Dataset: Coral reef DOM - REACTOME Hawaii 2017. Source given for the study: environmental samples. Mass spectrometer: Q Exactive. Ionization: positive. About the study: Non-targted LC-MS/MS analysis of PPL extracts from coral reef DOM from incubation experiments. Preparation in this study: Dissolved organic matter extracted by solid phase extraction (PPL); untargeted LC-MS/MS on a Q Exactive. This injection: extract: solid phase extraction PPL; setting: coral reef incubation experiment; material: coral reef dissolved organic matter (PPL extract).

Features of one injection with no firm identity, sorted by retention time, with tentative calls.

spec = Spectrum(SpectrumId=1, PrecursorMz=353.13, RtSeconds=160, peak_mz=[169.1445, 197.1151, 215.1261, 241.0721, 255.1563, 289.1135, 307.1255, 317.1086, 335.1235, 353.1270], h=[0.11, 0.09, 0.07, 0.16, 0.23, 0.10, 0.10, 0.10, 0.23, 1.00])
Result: Reads as calcium adduct ion (CaC16H26N2O2Cl+). A better scan would help confirm this.

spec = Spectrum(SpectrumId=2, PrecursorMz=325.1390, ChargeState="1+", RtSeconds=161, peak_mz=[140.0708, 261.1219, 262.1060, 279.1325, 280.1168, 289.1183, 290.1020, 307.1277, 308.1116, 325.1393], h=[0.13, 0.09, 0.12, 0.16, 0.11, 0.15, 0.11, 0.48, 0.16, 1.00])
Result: Small ions: 140.0708 C7H10NO2+. No confident formula. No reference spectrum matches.

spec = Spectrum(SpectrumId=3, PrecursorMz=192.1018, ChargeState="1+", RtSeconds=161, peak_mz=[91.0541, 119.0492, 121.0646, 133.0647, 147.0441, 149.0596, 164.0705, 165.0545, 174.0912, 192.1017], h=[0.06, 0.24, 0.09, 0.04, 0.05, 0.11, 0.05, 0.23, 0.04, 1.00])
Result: Small ions: 121.0646 C8H9O+, 91.0541 C7H7+. Often a marker: 91.0541 (benzyl or tropylium); isomers are possible. No confident formula. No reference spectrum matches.
